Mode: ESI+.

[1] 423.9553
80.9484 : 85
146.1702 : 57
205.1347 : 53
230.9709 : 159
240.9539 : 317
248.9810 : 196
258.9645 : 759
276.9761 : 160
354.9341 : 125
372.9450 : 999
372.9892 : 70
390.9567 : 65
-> Likely inorganic or metal-containing ion. Retention 0.3 min.

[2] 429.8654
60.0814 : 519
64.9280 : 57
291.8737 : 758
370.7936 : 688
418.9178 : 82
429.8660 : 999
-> Precursor loses C3H9N to 370.7936. Small ions: 60.0814 C3H10N+. Formula: undetermined. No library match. Retention 0.4 min.

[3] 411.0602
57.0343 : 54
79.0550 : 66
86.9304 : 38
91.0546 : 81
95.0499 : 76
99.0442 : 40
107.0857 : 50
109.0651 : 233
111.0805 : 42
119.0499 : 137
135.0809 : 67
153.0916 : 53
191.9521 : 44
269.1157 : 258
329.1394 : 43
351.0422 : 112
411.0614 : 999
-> Small ions: 135.0809 C9H11O+, 107.0857 C8H11+, 95.0499 C6H7O+, 91.0546 C7H7+, 79.0550 C6H7+, 57.0343 C3H5O+. Possible markers: 91.0546 (benzyl or tropylium). Formula: undetermined. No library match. Retention 5.5 min.

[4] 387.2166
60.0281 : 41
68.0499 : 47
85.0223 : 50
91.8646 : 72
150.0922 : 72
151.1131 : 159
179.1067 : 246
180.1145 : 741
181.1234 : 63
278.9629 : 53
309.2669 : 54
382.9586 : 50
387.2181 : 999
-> Small ions: 150.0922 C9H12NO+, 68.0499 C4H6N+. Formula: undetermined. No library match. Retention 5.3 min.

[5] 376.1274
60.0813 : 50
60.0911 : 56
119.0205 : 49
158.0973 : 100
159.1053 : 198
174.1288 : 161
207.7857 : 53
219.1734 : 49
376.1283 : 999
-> Small ions: 174.1288 C12H16N+, 158.0973 C11H12N+, 60.0813 C3H10N+. Formula: undetermined. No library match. Retention 3.9 min.

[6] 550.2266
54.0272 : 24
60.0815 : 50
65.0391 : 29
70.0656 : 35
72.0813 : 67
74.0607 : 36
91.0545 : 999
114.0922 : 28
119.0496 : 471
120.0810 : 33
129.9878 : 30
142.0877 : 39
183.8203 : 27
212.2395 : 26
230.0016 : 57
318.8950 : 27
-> Small ions: 91.0545 C7H7+, 72.0813 C4H10N+. Possible markers: 91.0545 (benzyl or tropylium). Ranked ion formulas (unconfirmed): C22H36N3O13+ (80% of fragment height). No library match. Retention 3.5 min.

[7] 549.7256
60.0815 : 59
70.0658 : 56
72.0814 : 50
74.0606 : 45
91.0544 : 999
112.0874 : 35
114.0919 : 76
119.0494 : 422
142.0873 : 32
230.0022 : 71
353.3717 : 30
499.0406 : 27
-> Small ions: 114.0919 C6H12NO+, 91.0544 C7H7+, 72.0814 C4H10N+, 70.0658 C4H8N+, 60.0815 C3H10N+. Possible markers: 91.0544 (benzyl or tropylium). Formula: undetermined. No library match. Retention 3.5 min.

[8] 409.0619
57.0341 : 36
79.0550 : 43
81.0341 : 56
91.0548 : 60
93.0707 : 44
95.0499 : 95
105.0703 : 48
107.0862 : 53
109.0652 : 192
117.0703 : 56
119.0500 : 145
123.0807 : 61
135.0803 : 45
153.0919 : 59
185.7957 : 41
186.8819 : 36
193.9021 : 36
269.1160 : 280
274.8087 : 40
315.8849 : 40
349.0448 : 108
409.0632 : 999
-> Small ions: 117.0703 C9H9+, 109.0652 C7H9O+, 107.0862 C8H11+, 105.0703 C8H9+, 95.0499 C6H7O+, 93.0707 C7H9+, 91.0548 C7H7+, 81.0341 C5H5O+, 79.0550 C6H7+, 57.0341 C3H5O+. Possible markers: 91.0548 (benzyl or tropylium). Formula: undetermined. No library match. Retention 5.5 min.

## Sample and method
Species: Cyanobacteria
Instrument: Q Exactive
Method: Q Exactive positive, data-dependent top 4
Project: Cyanobacteria 2286 metabolomics on Q Exactive
